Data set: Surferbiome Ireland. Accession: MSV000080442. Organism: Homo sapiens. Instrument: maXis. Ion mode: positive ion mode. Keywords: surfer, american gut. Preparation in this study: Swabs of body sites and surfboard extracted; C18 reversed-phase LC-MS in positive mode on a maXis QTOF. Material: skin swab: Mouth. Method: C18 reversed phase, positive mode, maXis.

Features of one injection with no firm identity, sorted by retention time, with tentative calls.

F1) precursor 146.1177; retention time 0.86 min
100.112 <999> C6H14N+ (CH2O2 lost) | 101.114 <78> | 127.073 <103> | 146.118 <858> C7H16NO2+ precursor
Call: Best ion formula, uncertain: C7H16NO2+. This spectrum alone may not be enough to confirm it.

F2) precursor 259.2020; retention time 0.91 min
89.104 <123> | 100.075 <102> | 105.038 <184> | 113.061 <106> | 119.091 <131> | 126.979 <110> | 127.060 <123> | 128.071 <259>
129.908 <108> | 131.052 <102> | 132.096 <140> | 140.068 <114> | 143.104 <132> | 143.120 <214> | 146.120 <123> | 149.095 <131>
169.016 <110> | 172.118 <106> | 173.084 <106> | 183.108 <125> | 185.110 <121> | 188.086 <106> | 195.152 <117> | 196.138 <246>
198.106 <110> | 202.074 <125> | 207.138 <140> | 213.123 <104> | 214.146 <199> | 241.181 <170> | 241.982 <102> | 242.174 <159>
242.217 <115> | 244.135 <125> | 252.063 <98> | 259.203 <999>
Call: Best ion formula, uncertain: C13H27N2O3+. Much of the strong signal is not assigned to this ion.

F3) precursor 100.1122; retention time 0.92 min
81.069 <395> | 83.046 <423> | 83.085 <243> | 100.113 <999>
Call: The ion is C6H14N+.

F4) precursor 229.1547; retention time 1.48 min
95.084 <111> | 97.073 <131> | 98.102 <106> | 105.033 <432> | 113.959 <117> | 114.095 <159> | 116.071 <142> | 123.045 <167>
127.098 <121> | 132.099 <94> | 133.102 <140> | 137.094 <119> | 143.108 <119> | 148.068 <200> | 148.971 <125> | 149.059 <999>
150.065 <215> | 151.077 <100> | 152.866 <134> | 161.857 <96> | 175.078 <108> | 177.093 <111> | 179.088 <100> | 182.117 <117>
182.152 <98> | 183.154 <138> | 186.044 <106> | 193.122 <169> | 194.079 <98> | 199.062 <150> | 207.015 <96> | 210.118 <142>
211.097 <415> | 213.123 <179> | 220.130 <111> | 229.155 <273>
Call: Best ion formula, uncertain: C11H21N2O3+. This spectrum alone may not be enough to confirm it. Much of the strong signal is not assigned to this ion.

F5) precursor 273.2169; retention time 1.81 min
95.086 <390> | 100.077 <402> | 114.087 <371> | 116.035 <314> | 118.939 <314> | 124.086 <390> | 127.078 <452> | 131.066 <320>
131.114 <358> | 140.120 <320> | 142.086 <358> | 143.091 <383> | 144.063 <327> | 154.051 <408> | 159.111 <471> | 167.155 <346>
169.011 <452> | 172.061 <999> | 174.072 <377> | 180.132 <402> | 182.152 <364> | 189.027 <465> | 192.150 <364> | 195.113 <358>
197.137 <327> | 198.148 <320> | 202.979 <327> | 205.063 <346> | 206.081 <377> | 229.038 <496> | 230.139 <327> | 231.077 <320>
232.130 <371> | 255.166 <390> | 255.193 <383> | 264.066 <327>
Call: Best ion formula, uncertain: C14H29N2O3+. This scan alone may not settle the call. Much of the strong signal is not assigned to this ion.

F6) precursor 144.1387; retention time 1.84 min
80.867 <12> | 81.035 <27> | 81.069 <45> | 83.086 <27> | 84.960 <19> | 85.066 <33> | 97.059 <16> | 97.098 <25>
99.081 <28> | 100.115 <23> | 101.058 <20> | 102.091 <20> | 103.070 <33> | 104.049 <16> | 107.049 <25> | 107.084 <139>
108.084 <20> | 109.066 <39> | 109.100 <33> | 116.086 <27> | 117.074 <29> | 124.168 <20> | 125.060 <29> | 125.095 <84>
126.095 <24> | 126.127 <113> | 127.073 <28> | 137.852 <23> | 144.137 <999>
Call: The ion is C8H18NO+.

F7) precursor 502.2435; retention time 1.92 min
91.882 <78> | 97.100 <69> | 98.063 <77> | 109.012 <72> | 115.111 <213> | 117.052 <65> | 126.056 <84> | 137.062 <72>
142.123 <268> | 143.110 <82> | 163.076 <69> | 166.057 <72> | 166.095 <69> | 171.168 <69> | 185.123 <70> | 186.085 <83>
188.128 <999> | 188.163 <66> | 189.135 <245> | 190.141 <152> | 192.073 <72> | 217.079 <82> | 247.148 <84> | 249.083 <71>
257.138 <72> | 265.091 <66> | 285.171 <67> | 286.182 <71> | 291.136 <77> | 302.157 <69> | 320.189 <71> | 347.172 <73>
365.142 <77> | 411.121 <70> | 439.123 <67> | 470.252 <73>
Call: Small ions: 126.056 C6H8NO2+, 97.100 C7H13+.

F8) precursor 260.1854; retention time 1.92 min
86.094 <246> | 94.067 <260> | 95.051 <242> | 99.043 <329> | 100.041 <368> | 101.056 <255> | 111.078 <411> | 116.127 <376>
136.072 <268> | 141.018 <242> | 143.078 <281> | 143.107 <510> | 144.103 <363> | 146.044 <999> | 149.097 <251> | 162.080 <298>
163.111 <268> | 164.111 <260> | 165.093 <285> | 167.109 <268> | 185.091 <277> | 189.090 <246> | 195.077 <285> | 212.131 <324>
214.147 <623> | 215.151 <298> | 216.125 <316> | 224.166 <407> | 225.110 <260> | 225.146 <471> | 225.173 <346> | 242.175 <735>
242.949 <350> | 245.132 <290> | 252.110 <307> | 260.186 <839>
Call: Best ion formula, uncertain: C13H26NO4+.
